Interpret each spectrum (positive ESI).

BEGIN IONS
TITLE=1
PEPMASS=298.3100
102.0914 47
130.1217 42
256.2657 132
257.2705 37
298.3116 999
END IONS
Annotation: Ion formula C19H40NO+; adduct and structure open. tR 9.3 min.

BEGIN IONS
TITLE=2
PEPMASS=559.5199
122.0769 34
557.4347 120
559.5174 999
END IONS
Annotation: Ion formula C34H68N2NaO2+; adduct and structure open. Another ion of the same compound would help confirm this. tR 12.0 min.

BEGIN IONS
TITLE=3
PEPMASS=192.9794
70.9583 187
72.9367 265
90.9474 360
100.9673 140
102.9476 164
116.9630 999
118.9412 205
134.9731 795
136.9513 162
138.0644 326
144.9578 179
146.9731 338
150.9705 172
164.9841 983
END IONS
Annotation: Reads as inorganic or metal-containing ion. (p = 0.80). tR 13.3 min.

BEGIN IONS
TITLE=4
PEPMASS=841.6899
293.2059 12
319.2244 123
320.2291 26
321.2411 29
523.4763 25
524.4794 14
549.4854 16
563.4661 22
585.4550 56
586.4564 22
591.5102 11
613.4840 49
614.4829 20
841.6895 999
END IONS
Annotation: Ion formula probably C53H93O7+. This scan alone may not settle the call. (p = 0.69). tR 11.8 min.
Fragment ions: 319.2244 = C20H31O3+ | 321.2411 = C20H33O3+ | 549.4854 = C35H65O4+ | 563.4661 = C35H63O5+ | 591.5102 = C41H67O2+ | 613.4840 = C39H65O5+ | 841.6895 = precursor

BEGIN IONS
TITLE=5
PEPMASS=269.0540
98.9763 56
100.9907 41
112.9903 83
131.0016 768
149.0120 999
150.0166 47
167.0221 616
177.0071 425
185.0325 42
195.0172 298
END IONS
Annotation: Reads as metal adduct ion. (p = 0.70). tR 13.4 min.

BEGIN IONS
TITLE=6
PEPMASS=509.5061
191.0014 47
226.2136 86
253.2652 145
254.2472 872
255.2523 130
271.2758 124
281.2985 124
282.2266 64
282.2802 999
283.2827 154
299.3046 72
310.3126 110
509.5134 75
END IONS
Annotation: Ion formula probably C32H65N2O2+. This scan alone may not settle the call. tR 11.2 min.

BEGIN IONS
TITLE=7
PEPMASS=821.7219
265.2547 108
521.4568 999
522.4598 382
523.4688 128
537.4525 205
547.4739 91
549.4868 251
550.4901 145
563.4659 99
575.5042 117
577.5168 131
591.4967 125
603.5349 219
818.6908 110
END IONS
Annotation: Ion formula probably C51H97O7+. tR 10.9 min.
Fragment ions: 521.4568 = C33H61O4+ | 523.4688 = C33H63O4+ | 537.4525 = C33H61O5+ | 547.4739 = C35H63O4+ | 549.4868 = C35H65O4+ | 563.4659 = C35H63O5+ | 575.5042 = C37H67O4+ | 577.5168 = C37H69O4+ | 591.4967 = C37H67O5+ | 603.5349 = C39H71O4+

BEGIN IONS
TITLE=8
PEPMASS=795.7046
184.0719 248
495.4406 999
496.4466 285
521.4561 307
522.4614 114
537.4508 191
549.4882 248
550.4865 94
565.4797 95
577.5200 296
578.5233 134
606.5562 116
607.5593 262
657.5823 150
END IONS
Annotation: Ion formula probably C49H95O7+. tR 10.4 min.
Fragment ions: 184.0719 = C9H12O4+• | 495.4406 = C31H59O4+ | 521.4561 = C33H61O4+ | 537.4508 = C33H61O5+ | 549.4882 = C35H65O4+ | 565.4797 = C35H65O5+ | 577.5200 = C37H69O4+

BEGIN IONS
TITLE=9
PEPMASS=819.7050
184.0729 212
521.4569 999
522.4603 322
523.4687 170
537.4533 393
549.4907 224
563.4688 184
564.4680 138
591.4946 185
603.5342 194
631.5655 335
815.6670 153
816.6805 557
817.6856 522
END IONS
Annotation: Ion C51H95O7+, likely [M+H]+ of C51H94O7; structure open. Class: Glycerolipids. (p = 0.83). tR 10.6 min.
Fragment ions: 184.0729 = C9H12O4+• | 521.4569 = C33H61O4+ | 523.4687 = C33H63O4+ | 537.4533 = C33H61O5+ | 563.4688 = C35H63O5+ | 591.4946 = C37H67O5+ | 603.5342 = C39H71O4+ | 631.5655 = C41H75O4+

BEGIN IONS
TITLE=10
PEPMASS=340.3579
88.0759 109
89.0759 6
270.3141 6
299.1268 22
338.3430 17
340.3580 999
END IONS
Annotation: Ion formula probably C22H46NO+. (p = 0.88). tR 10.0 min.
Fragment ions: 88.0759 = C4H10NO+ | 270.3141 = C18H40N+ | 340.3580 = precursor
Ranked candidates for C22H45NO [M+H]+: Docosanamide, CCCCCCCCCCCCCCCCCCCCCC(N)=O 0.07 | 4-octadecylmorpholine, CCCCCCCCCCCCCCCCCCN1CCOCC1 0.04 | 4-(16-methylheptadecyl)morpholine, CC(C)CCCCCCCCCCCCCCCN1CCOCC1 0.03 | something else 0.86

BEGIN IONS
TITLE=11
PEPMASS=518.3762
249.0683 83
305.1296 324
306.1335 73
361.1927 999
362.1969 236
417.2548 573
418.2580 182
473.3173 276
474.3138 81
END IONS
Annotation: Neutral losses: C2H7N to 473.3173. Formula candidates: C31H53NO3P+ 0.17. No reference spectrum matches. tR 9.8 min.

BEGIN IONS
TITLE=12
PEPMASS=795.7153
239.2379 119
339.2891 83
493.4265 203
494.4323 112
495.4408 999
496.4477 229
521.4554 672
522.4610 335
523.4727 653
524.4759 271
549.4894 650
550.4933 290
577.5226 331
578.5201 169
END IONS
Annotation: No confident formula. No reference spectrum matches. tR 11.5 min.

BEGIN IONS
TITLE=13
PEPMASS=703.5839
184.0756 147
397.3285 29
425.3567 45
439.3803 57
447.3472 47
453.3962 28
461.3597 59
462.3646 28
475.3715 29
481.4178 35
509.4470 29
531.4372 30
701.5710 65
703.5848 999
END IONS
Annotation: No confident formula. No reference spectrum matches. tR 10.3 min.

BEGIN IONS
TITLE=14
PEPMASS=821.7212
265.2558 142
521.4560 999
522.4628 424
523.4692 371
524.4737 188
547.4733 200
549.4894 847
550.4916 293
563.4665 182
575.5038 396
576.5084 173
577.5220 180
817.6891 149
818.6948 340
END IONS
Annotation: Ion formula probably C51H97O7+. tR 11.7 min.
Fragment ions: 521.4560 = C33H61O4+ | 523.4692 = C33H63O4+ | 547.4733 = C35H63O4+ | 549.4894 = C35H65O4+ | 563.4665 = C35H63O5+ | 575.5038 = C37H67O4+

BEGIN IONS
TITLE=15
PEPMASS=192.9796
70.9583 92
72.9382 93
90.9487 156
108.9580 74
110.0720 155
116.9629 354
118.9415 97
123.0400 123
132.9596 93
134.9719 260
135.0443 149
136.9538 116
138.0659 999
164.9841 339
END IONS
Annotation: Reads as inorganic or metal-containing ion. (p = 0.80). tR 13.8 min.

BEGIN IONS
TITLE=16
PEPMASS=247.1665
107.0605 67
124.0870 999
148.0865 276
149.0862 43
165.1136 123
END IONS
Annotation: Ion formula probably C12H19N6+. (p = 0.74). tR 13.2 min.
Fragment ions: 107.0605 = C6H7N2+ | 124.0870 = C6H10N3+ | 148.0865 = C8H10N3+ | 165.1136 = C8H13N4+

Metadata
Source given for the study: food metagenome
MS platform: maXis
Study design: Untargeted LC-MS/MS metabolomics of non-fermented liquid foods and beverages such as sauces, juices, milks and sodas, from the Global FoodOmics project. Samples are ethanol extracts of diverse food items, with blanks and a standard mix as controls.
Extract: ethanol
Method: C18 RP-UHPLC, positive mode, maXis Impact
Dataset: GFOP - Food - Plate8 normalLQ
Repository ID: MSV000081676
